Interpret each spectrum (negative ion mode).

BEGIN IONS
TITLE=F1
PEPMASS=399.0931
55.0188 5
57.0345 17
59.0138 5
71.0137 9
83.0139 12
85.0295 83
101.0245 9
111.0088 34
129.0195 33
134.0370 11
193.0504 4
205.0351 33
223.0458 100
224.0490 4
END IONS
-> Tentatively COc1cc(C=CC(=O)OC(C(=O)O)C(O)C(OC)C(O)C(=O)O)ccc1O or a related isomer (C17H20O11, [M-H]-). Energy setting: 27.5.
Structure candidates for C17H20O11 [M-H]-, most likely first: 0.23 COc1cc(C=CC(=O)OC(C(=O)O)C(O)C(OC)C(O)C(=O)O)ccc1O | 0.77 something else
Annotated peaks: m/z 223.0458 C7H11O8- | m/z 205.0351 C7H9O7- | m/z 193.0504 C10H9O4- | m/z 134.0370 C8H6O2-• | m/z 129.0195 C5H5O4- | m/z 111.0088 C5H3O3- | m/z 101.0245 C4H5O3- | m/z 85.0295 C4H5O2- | m/z 83.0139 C4H3O2- | m/z 71.0137 C3H3O2- | m/z 59.0138 C2H3O2- | m/z 57.0345 C3H5O- | m/z 55.0188 C3H3O-

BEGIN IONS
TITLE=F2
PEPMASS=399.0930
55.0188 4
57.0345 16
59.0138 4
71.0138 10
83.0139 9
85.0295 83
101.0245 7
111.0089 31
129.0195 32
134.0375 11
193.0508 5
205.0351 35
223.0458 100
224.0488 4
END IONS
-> Tentatively COc1cc(C=CC(=O)OC(C(=O)O)C(O)C(OC)C(O)C(=O)O)ccc1O or a related isomer (C17H20O11, [M-H]-). Energy setting: 27.5.
Structure candidates for C17H20O11 [M-H]-, most likely first: 0.23 COc1cc(C=CC(=O)OC(C(=O)O)C(O)C(OC)C(O)C(=O)O)ccc1O | 0.77 something else
Annotated peaks: m/z 223.0458 C7H11O8- | m/z 205.0351 C7H9O7- | m/z 193.0508 C10H9O4- | m/z 134.0375 C8H6O2-• | m/z 129.0195 C5H5O4- | m/z 111.0089 C5H3O3- | m/z 101.0245 C4H5O3- | m/z 85.0295 C4H5O2- | m/z 83.0139 C4H3O2- | m/z 71.0138 C3H3O2- | m/z 59.0138 C2H3O2- | m/z 57.0345 C3H5O-

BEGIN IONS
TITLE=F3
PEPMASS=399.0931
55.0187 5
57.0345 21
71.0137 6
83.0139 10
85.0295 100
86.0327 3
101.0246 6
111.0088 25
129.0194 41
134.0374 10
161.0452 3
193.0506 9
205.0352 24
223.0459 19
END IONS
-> Tentatively COc1cc(C=CC(=O)OC(C(=O)O)C(O)C(OC)C(O)C(=O)O)ccc1O or a related isomer (C17H20O11, [M-H]-). Energy setting: 27.5.
Structure candidates for C17H20O11 [M-H]-, most likely first: 0.23 COc1cc(C=CC(=O)OC(C(=O)O)C(O)C(OC)C(O)C(=O)O)ccc1O | 0.77 something else
Annotated peaks: m/z 223.0459 C7H11O8- | m/z 205.0352 C7H9O7- | m/z 193.0506 C10H9O4- | m/z 134.0374 C8H6O2-• | m/z 129.0194 C5H5O4- | m/z 111.0088 C5H3O3- | m/z 101.0246 C4H5O3- | m/z 85.0295 C4H5O2- | m/z 83.0139 C4H3O2- | m/z 71.0137 C3H3O2- | m/z 57.0345 C3H5O- | m/z 55.0187 C3H3O-

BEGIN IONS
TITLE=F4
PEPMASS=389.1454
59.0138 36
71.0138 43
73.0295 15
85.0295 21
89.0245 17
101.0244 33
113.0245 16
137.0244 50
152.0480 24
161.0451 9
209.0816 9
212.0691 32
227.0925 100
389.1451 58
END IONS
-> Tentatively COc1cc(CC(O)COC2OC(CO)C(O)C(O)C2O)cc(OC)c1O or a related isomer (C17H26O10, [M-H]-). Class: Fatty Acyls. Energy setting: 27.5.
Structure candidates for C17H26O10 [M-H]-, most likely first: 0.22 COc1cc(CC(O)COC2OC(CO)C(O)C(O)C2O)cc(OC)c1O | 0.07 Todatriol glucoside, COc1cc(CC(O)COC2OC(CO)C(O)C(O)C2O)cc(O)c1OC | 0.71 something else
Annotated peaks: m/z 389.1451 precursor | m/z 227.0925 C11H15O5- | m/z 212.0691 C10H12O5-• | m/z 209.0816 C11H13O4- | m/z 161.0451 C6H9O5- | m/z 152.0480 C8H8O3-• | m/z 137.0244 C7H5O3- | m/z 113.0245 C5H5O3- | m/z 101.0244 C4H5O3- | m/z 89.0245 C3H5O3- | m/z 85.0295 C4H5O2- | m/z 73.0295 C3H5O2- | m/z 71.0138 C3H3O2- | m/z 59.0138 C2H3O2-

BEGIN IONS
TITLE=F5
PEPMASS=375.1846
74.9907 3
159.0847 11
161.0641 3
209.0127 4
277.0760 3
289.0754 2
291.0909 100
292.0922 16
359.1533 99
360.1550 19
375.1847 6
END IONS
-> Tentative formulas, best first: C20H28N2O3P- (score 0.50, explains 58%); C21H28ClN2O2- (score 0.14, explains 58%). The first would be C20H29N2O3P as [M-H]-. If C20H28N2O3P-: assigned ions: 359.1533 C19H24N2O3P-, 291.0909 C14H16N2O3P-. Energy setting: 27.5.

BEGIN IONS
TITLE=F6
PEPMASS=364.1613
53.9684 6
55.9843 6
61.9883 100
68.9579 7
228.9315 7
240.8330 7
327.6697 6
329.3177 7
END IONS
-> Ion formula probably C15H26NO9-. Energy setting: 27.5.

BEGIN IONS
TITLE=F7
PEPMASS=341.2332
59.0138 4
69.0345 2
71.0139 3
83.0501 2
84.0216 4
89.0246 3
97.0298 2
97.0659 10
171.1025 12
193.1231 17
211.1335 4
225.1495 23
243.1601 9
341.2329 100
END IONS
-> Tentatively the lipid FA 18:2;O3 methyl ester (C19H34O5, [M-H]-). Energy setting: 27.5.
Annotated peaks: m/z 341.2329 precursor | m/z 243.1601 C13H23O4- | m/z 225.1495 C13H21O3- | m/z 211.1335 C12H19O3- | m/z 193.1231 C12H17O2- | m/z 171.1025 C9H15O3- | m/z 97.0659 C6H9O- | m/z 97.0298 C5H5O2- | m/z 89.0246 C3H5O3- | m/z 83.0501 C5H7O- | m/z 71.0139 C3H3O2- | m/z 69.0345 C4H5O- | m/z 59.0138 C2H3O2-

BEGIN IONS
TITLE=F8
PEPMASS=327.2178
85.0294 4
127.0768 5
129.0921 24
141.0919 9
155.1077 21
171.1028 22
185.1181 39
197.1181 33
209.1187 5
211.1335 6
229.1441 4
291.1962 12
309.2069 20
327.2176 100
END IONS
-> Tentatively the lipid FA 18:2;O3 (C18H32O5, [M-H]-). Energy setting: 27.5.
Annotated peaks: m/z 327.2176 precursor | m/z 309.2069 C18H29O4- | m/z 291.1962 C18H27O3- | m/z 229.1441 C12H21O4- | m/z 211.1335 C12H19O3- | m/z 209.1187 C12H17O3- | m/z 197.1181 C11H17O3- | m/z 185.1181 C10H17O3- | m/z 171.1028 C9H15O3- | m/z 155.1077 C9H15O2- | m/z 141.0919 C8H13O2- | m/z 129.0921 C7H13O2- | m/z 127.0768 C7H11O2- | m/z 85.0294 C4H5O2-

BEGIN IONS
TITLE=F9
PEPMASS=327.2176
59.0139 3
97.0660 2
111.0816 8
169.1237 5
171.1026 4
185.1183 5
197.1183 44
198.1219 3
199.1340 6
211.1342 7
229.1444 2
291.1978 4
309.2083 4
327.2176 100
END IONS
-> C18H31O5-; most likely C18H32O5 as [M-H]-. No structure assigned. Class: Fatty Acyls. Energy setting: 27.5.
Annotated peaks: m/z 327.2176 precursor | m/z 309.2083 C18H29O4- | m/z 291.1978 C18H27O3- | m/z 229.1444 C12H21O4- | m/z 211.1342 C12H19O3- | m/z 199.1340 C11H19O3- | m/z 197.1183 C11H17O3- | m/z 185.1183 C10H17O3- | m/z 171.1026 C9H15O3- | m/z 169.1237 C10H17O2- | m/z 111.0816 C7H11O- | m/z 97.0660 C6H9O- | m/z 59.0139 C2H3O2-

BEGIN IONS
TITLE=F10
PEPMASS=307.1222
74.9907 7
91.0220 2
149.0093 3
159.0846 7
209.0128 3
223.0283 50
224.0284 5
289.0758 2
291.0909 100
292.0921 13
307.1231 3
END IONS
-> Tentative formulas, best first: C13H23O6S- (score 0.71, explains 81%); C16H20ClN2O2- (score 0.28, explains 53%). The first would be C13H24O6S as [M-H]-. If C13H23O6S-: fragments: 291.0909 C12H19O6S-, 223.0283 C7H11O6S-, 159.0846 C8H15OS-, 74.9907 C2H3OS-. Energy setting: 27.5.

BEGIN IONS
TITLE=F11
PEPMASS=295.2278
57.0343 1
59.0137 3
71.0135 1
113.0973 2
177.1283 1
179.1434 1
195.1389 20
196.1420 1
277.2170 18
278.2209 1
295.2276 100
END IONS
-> Tentatively the lipid FA 18:2;O (C18H32O3, [M-H]-). Energy setting: 27.5.
Annotated peaks: m/z 295.2276 precursor | m/z 277.2170 C18H29O2- | m/z 195.1389 C12H19O2- | m/z 179.1434 C12H19O- | m/z 113.0973 C7H13O- | m/z 59.0137 C2H3O2-

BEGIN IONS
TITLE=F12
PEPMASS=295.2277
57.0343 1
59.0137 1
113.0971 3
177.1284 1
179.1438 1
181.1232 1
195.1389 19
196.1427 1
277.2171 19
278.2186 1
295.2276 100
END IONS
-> Tentatively the lipid FA 18:2;O (C18H32O3, [M-H]-). Energy setting: 27.5.
Annotated peaks: m/z 295.2276 precursor | m/z 277.2171 C18H29O2- | m/z 195.1389 C12H19O2- | m/z 181.1232 C11H17O2- | m/z 179.1438 C12H19O- | m/z 113.0971 C7H13O- | m/z 59.0137 C2H3O2-

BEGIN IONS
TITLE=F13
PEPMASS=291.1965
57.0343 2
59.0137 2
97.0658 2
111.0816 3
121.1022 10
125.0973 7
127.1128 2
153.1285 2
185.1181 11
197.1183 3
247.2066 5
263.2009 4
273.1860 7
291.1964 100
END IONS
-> Probably FA 18:4;O, C18H28O3, as [M-H]-. Energy setting: 27.5.
Annotated peaks: m/z 291.1964 precursor | m/z 273.1860 C18H25O2- | m/z 247.2066 C17H27O- | m/z 197.1183 C11H17O3- | m/z 185.1181 C10H17O3- | m/z 153.1285 C10H17O- | m/z 127.1128 C8H15O- | m/z 125.0973 C8H13O- | m/z 121.1022 C9H13- | m/z 111.0816 C7H11O- | m/z 97.0658 C6H9O- | m/z 59.0137 C2H3O2- | m/z 57.0343 C3H5O-

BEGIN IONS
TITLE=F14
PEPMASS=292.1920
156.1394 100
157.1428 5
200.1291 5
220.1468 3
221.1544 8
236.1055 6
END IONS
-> [M-H]- of C17H27NO3, probably Nonivamide, CCCCCCCCC(=O)NCc1ccc(O)c(OC)c1. Class: Phenols. Energy setting: 27.5.
Structure candidates for C17H27NO3 [M-H]-, most likely first: 0.74 Nonivamide, CCCCCCCCC(=O)NCc1ccc(O)c(OC)c1 | 0.16 Nordihydrocapsaicin, COc1cc(CNC(=O)CCCCCC(C)C)ccc1O | 0.10 something else
Annotated peaks: m/z 221.1544 C14H21O2- | m/z 200.1291 C10H18NO3- | m/z 156.1394 C9H18NO- (piece *NC(=O)CCCCCCCC)

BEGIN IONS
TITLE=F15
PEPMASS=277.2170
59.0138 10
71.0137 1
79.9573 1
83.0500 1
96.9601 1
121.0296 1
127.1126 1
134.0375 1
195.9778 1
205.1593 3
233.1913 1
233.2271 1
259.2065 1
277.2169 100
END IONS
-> C18H29O2-; most likely C18H30O2 as [M-H]-. No structure assigned. Class: Fatty Acyls. Energy setting: 27.5.
Annotated peaks: m/z 277.2169 precursor | m/z 259.2065 C18H27O- | m/z 233.2271 C17H29- | m/z 233.1913 C16H25O- | m/z 205.1593 C14H21O- | m/z 127.1126 C8H15O- | m/z 121.0296 C7H5O2- | m/z 83.0500 C5H7O- | m/z 71.0137 C3H3O2- | m/z 59.0138 C2H3O2-

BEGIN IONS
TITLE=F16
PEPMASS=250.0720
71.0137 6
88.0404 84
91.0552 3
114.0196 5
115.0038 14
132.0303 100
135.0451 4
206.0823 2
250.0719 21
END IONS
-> [M-H]- of C12H13NO5, probably Phenylacetylaspartic acid, O=C(O)CC(NC(=O)Cc1ccccc1)C(=O)O. Class: Carboxylic acids and derivatives. Energy setting: 27.5.
Structure candidates for C12H13NO5 [M-H]-, most likely first: 0.85 Phenylacetylaspartic acid, O=C(O)CC(NC(=O)Cc1ccccc1)C(=O)O | 0.15 something else
Annotated peaks: m/z 250.0719 precursor | m/z 135.0451 C8H7O2- | m/z 132.0303 C4H6NO4- (piece *NC(CC(=O)O)C(=O)O) | m/z 115.0038 C4H3O4- (piece *C(CC(=O)O)C(=O)O) | m/z 114.0196 C4H4NO3- | m/z 88.0404 C3H6NO2- | m/z 71.0137 C3H3O2-

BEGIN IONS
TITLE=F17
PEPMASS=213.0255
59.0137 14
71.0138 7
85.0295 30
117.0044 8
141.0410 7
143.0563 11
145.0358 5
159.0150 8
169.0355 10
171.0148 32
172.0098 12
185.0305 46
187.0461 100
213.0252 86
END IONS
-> Precursor loses CO to 185.0305, C2H2O to 171.0148. Energy setting: 27.5.

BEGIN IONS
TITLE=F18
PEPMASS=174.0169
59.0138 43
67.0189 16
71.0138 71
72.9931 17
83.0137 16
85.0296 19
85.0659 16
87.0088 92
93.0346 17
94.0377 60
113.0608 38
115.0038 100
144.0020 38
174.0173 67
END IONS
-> By mass alone: 115.0038 C4H3O4-, 93.0346 C6H5O-, 83.0137 C4H3O2-, 72.9931 C2HO3-, 71.0138 C3H3O2-, 67.0189 C4H3O-, 59.0138 C2H3O2-. Energy setting: 27.5.

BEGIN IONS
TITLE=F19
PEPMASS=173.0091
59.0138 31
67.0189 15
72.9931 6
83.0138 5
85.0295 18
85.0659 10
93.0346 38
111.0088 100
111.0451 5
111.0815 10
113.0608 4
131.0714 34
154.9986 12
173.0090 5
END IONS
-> [M-H]- of C6H6O6; best candidate, uncertain: Aconitic acid, O=C(O)C=C(CC(=O)O)C(=O)O. This spectrum alone may not be enough to confirm it. Energy setting: 27.5.
Structure candidates for C6H6O6 [M-H]-, most likely first: 0.54 Aconitic acid, O=C(O)C=C(CC(=O)O)C(=O)O | 0.04 3,4-dihydroxyhexa-2,4-dienedioic acid, O=C(O)C=C(O)C(O)=CC(=O)O | 0.42 something else
Annotated peaks: m/z 173.0090 precursor | m/z 111.0088 C5H3O3- | m/z 85.0295 C4H5O2- | m/z 83.0138 C4H3O2- | m/z 72.9931 C2HO3- | m/z 67.0189 C4H3O- | m/z 59.0138 C2H3O2-

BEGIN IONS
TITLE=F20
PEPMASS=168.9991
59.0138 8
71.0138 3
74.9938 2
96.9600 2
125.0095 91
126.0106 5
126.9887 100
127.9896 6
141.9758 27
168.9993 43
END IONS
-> Reads as magnesium adduct ion (MgC5H5O5-). Energy setting: 27.5.

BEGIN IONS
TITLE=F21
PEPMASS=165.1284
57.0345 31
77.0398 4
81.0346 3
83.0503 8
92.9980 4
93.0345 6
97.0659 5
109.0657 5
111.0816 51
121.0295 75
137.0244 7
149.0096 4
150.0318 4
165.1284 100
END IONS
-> C11H17O-; most likely C11H18O as [M-H]-. No structure assigned. Energy setting: 27.5.
Annotated peaks: m/z 165.1284 precursor | m/z 111.0816 C7H11O- | m/z 109.0657 C7H9O- | m/z 97.0659 C6H9O- | m/z 93.0345 C6H5O- | m/z 83.0503 C5H7O- | m/z 81.0346 C5H5O- | m/z 77.0398 C6H5- | m/z 57.0345 C3H5O-

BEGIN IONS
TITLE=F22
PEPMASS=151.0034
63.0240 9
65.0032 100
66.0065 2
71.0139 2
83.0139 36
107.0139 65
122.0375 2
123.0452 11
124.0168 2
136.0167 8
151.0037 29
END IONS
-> C7H3O4-; most likely C7H4O4 as [M-H]-. No structure assigned. Energy setting: 27.5.
Annotated peaks: m/z 151.0037 precursor | m/z 65.0032 C4HO- | m/z 63.0240 C5H3-

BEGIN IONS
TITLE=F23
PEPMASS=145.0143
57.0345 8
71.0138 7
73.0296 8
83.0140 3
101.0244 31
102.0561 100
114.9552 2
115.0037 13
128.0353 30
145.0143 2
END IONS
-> Ion formula C5H5O5-; adduct and structure open. Some main peaks are unassigned, so the spectrum may be mixed. Energy setting: 27.5.

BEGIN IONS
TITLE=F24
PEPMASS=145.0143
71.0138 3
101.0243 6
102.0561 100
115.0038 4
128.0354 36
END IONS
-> Ion formula C5H5O5-; adduct and structure open. Some main peaks are unassigned, so the spectrum may be mixed. Energy setting: 27.5.

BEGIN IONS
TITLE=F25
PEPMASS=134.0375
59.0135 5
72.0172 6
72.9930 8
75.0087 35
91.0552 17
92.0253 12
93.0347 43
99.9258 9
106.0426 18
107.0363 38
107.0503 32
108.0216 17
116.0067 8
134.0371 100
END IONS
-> Precursor loses CO to 106.0426. By mass alone: 93.0347 C6H5O-, 92.0253 C4H2N3-. Energy setting: 27.5.

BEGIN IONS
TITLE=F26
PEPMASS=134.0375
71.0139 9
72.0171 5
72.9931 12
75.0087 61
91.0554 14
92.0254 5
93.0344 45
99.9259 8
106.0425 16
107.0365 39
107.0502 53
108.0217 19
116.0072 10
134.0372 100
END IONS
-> Precursor loses CO to 106.0425. By mass alone: 93.0344 C6H5O-, 92.0254 C4H2N3-. Energy setting: 27.5.

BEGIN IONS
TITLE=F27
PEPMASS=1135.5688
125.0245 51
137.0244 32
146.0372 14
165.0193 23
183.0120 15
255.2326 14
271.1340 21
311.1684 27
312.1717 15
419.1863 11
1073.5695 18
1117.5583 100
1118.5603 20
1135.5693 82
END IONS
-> Precursor loses H2O to 1117.5583. By mass alone: 125.0245 C6H5O3-. Energy setting: 27.5.

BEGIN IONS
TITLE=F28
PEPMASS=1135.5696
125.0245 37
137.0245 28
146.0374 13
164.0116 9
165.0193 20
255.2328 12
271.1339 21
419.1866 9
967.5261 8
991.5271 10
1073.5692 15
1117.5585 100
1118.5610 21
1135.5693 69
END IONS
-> Precursor loses H2O to 1117.5585. By mass alone: 125.0245 C6H5O3-. Energy setting: 27.5.

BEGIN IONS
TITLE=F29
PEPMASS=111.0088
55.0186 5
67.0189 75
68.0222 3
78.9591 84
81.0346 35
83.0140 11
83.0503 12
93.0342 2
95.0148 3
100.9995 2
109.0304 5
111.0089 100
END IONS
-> Precursor loses CO to 83.0140, CO2 to 67.0189. By mass alone: 83.0140 C4H3O2-, 67.0189 C4H3O-, 55.0186 C3H3O-. Energy setting: 27.5.

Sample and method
Organism listed for the study: Saraca dives
Acquired on: Q Exactive
Dataset: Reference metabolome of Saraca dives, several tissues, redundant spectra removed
